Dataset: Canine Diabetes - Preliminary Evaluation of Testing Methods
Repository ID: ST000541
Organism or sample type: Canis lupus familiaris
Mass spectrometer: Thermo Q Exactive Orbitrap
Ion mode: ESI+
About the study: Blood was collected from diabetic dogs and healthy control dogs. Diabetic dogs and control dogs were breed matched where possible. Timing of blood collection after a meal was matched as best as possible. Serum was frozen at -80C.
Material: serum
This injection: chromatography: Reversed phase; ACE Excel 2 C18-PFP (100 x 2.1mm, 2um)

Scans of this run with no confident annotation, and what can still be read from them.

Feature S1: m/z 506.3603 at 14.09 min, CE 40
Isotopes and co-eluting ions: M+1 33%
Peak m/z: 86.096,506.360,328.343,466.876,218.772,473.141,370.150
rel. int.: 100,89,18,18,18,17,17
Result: Best ion formula, uncertain: C26H53NO6P+. Likely class: Glycerophospholipids. Confidence 0.71.
Peak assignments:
m/z 86.096 C5H12N+
m/z 506.360 C26H53NO6P+ (precursor)

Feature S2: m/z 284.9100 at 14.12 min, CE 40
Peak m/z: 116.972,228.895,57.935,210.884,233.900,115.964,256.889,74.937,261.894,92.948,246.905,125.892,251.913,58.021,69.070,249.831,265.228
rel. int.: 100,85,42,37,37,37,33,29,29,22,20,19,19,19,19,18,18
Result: Reads as inorganic or metal-containing ion. Confidence 0.80.

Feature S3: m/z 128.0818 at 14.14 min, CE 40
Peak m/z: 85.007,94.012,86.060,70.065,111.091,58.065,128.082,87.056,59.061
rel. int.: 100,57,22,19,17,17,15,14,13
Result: Best ion formula, uncertain: C5H10N3O+. The call may need more than this one scan. Much of the strong signal is not assigned to this ion. The spectrum may be mixed.

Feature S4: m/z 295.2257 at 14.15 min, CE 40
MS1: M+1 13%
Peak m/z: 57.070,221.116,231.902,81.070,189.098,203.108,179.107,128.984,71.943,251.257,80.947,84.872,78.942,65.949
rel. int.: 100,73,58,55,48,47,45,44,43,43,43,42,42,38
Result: Best ion formula, uncertain: C18H31O3+. A better scan would help confirm this. Much of the strong signal is not assigned to this ion.

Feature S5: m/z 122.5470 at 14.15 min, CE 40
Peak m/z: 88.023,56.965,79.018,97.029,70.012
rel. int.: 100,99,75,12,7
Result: No confident formula. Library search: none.

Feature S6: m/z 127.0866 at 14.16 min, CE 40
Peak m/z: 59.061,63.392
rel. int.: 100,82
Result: Ion formula C6H11N2O+; adduct and structure open. A better scan would help confirm this. Confidence 0.94. The spectrum may be mixed.
Peak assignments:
m/z 59.061 C2H7N2+

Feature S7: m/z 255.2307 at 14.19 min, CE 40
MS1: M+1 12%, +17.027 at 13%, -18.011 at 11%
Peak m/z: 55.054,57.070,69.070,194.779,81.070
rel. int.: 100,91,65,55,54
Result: Best ion formula, uncertain: C16H31O2+. Confidence 0.82.
Peak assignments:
m/z 55.054 C4H7+
m/z 57.070 C4H9+
m/z 69.070 C5H9+
m/z 81.070 C6H9+

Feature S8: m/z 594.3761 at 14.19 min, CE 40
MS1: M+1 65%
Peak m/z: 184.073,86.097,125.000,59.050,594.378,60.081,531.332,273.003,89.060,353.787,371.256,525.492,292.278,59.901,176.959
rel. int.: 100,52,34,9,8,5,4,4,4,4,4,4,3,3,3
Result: Likely the lipid PC 21:1;O (C29H57NO9P, [M]+). Confidence 0.83.
Peak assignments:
m/z 59.050 C3H7O+
m/z 60.081 C3H10N+
m/z 86.097 C5H12N+
m/z 125.000 C2H6O4P+
m/z 184.073 C5H15NO4P+
m/z 594.378 C29H57NO9P+ (precursor)

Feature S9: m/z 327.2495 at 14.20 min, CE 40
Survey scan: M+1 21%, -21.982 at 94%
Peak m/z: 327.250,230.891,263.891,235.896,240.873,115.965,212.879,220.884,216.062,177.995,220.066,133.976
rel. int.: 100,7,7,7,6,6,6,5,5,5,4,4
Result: Ion formula C17H36NaO4+; adduct and structure open. This ion alone may not settle the call.

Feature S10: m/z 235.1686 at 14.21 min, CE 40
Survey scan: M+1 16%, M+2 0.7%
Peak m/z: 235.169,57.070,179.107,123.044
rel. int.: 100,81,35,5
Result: [M+H]+ of C15H22O2, probably 3,5-Ditert-butyl-4-hydroxybenzaldehyde, CC(C)(C)c1cc(C=O)cc(C(C)(C)C)c1O. Confidence 0.82.
Ranked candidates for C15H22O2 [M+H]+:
82% 3,5-Ditert-butyl-4-hydroxybenzaldehyde, CC(C)(C)c1cc(C=O)cc(C(C)(C)C)c1O
6% 3,5-Di-tert-butylsalicylaldehyde, CC(C)(C)c1cc(C=O)c(O)c(C(C)(C)C)c1
12% other
Peak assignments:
m/z 57.070 C4H9+ from *C(C)(C)C
m/z 123.044 C7H7O2+
m/z 179.107 C11H15O2+ from *c1cc(C=O)cc(C(C)(C)C)c1O
m/z 235.169 C15H23O2+ (precursor)

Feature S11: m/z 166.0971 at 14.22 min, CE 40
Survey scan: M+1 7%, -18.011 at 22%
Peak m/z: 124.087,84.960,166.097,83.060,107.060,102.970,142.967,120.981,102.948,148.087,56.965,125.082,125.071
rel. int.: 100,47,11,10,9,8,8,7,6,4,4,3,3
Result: Likely formula C8H11N3O ([M+H]+, ion C8H12N3O+). Confidence 0.85.
Ranked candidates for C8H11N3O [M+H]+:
8% N-(2,4-diaminophenyl)acetamide, CC(=O)Nc1ccc(N)cc1N
5% CC(=O)Nc1cnc(C)nc1C (in silico)
3% N-(2,5-dimethylpyrimidin-4-yl)acetamide, CC(=O)Nc1nc(C)ncc1C (in silico)
84% other
Peak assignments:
m/z 83.060 C4H7N2+
m/z 107.060 C6H7N2+
m/z 124.087 C6H10N3+
m/z 166.097 C8H12N3O+ (precursor)

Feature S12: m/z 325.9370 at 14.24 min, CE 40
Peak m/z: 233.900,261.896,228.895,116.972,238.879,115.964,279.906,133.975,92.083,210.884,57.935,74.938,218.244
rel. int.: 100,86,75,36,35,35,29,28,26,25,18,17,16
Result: Reads as inorganic or metal-containing ion. Confidence 0.80.

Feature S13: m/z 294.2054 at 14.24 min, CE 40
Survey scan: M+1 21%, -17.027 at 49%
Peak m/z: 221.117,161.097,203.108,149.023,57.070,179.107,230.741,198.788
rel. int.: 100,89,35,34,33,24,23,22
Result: Likely formula C17H24O3 ([M+NH4]+, ion C17H28NO3+). Confidence 0.85.
Peak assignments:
m/z 57.070 C4H9+
m/z 149.023 C8H5O3+
m/z 161.097 C11H13O+
m/z 179.107 C11H15O2+
m/z 221.117 C13H17O3+

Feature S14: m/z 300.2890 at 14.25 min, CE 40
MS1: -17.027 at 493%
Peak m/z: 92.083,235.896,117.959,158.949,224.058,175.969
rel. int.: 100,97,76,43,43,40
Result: Ion formula C18H38NO2+; adduct and structure open. Much of the strong signal is not assigned to this ion.

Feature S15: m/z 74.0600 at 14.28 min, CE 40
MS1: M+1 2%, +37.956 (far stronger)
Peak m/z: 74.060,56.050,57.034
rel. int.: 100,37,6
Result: Tentatively Aminoacetone, CC(=O)CN (C3H7NO, [M+H]+). Confidence 0.52.
Ranked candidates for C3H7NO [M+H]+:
52% Aminoacetone, CC(=O)CN
48% other
Peak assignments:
m/z 56.050 C3H6N+
m/z 57.034 C3H5O+
m/z 74.060 C3H8NO+ (precursor)

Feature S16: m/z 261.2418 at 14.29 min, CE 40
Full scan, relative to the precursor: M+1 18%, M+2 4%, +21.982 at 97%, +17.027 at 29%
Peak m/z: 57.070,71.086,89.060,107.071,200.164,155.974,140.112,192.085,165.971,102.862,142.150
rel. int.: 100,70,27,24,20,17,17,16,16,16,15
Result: Best ion formula, uncertain: C15H33O3+. Confidence 0.87.
Ranked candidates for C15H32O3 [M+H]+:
25% 2-(2-undecoxyethoxy)ethanol, CCCCCCCCCCCOCCOCCO
7% 2-[2-(8-methyldecoxy)ethoxy]ethanol, CCC(C)CCCCCCCOCCOCCO
68% other
Peak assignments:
m/z 57.070 C4H9+
m/z 71.086 C5H11+
m/z 107.071 C4H11O3+
